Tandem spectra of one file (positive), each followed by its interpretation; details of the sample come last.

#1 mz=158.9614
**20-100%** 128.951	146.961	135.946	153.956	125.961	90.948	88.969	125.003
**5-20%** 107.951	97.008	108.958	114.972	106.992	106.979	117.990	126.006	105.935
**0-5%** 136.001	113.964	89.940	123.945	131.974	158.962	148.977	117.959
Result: Likely inorganic or metal-containing ion. tR 32 s.

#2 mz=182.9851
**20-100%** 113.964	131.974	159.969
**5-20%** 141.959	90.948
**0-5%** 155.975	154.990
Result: Likely inorganic or metal-containing ion. tR 32 s.

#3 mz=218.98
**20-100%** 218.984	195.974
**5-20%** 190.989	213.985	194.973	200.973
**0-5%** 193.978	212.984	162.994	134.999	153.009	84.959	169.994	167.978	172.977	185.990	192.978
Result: Likely inorganic or metal-containing ion. tR 33 s.

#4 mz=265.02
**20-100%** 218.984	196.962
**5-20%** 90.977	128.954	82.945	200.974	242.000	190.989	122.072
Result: Likely inorganic or metal-containing ion. tR 34 s.

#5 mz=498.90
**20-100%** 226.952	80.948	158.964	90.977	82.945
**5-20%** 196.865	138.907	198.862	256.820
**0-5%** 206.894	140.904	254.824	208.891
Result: Likely inorganic or metal-containing ion. tR 36 s.

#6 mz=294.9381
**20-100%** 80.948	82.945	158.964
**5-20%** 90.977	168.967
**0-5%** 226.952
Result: Likely inorganic or metal-containing ion. tR 36 s.

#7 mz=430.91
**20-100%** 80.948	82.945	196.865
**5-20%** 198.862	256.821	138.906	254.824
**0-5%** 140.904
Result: Likely inorganic or metal-containing ion. tR 37 s.

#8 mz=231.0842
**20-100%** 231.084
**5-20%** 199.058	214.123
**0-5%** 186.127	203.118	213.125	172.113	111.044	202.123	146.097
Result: No confident formula. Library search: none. tR 39 s.

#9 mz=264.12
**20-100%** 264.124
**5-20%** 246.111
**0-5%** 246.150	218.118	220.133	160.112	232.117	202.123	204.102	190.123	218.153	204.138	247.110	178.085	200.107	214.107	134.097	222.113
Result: Fragments with one fitting formula: 134.097 C9H12N+. No confident formula. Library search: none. tR 39 s.

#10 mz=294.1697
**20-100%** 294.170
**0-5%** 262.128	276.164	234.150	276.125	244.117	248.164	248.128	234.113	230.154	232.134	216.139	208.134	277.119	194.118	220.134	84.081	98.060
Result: Fragments with one fitting formula: 84.081 C5H10N+. No confident formula. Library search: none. tR 40 s.

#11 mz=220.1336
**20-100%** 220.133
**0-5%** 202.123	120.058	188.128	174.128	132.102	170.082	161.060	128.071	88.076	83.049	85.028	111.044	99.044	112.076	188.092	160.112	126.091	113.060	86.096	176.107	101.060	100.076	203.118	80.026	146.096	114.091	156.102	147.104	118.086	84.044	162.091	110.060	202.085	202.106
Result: Fragments with one fitting formula: 174.128 C12H16N+, 160.112 C11H14N+, 146.096 C10H12N+, 88.076 C4H10NO+, 86.096 C5H12N+, 85.028 C4H5O2+, 84.044 C4H6NO+, 83.049 C5H7O+. Often a marker: 86.096 (leucine or isoleucine immonium), 84.044 (glutamate or glutamine fragment); isomers are possible. No confident formula. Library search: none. tR 40 s.

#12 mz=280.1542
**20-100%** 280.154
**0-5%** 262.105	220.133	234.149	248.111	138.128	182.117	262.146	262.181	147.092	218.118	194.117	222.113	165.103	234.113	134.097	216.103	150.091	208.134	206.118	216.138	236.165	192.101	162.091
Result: Fragments with one fitting formula: 147.092 C9H11N2+, 138.128 C9H16N+, 134.097 C9H12N+. No confident formula. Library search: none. tR 41 s.

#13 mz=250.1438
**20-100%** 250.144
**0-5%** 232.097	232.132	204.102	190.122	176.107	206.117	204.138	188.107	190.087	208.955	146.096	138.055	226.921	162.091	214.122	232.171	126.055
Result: Fragments with one fitting formula: 146.096 C10H12N+. No confident formula. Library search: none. tR 41 s.

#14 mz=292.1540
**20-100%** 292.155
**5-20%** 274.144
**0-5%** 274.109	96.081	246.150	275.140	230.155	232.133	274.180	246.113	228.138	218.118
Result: Fragments with one fitting formula: 96.081 C6H10N+. No confident formula. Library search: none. tR 41 s.

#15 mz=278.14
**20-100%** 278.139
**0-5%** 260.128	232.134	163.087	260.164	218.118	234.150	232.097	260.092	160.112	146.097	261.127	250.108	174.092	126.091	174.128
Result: Fragments with one fitting formula: 174.128 C12H16N+, 160.112 C11H14N+, 146.097 C10H12N+. No confident formula. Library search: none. tR 41 s.

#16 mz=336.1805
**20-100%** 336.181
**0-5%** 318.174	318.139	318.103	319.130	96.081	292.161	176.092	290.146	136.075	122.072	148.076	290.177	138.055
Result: Fragments with one fitting formula: 138.055 C7H8NO2+, 96.081 C6H10N+. No confident formula. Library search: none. tR 42 s.

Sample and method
Source given for the study: environmental samples
MS platform: Q Exactive
Run details: latitude and longitude as deposited: 34.85 N, 121.47 W; extract: PPL solid-phase extraction, methanol elution; method: C18 reverse phase, positive ESI, Q Exactive; material: seawater dissolved organic matter
Study: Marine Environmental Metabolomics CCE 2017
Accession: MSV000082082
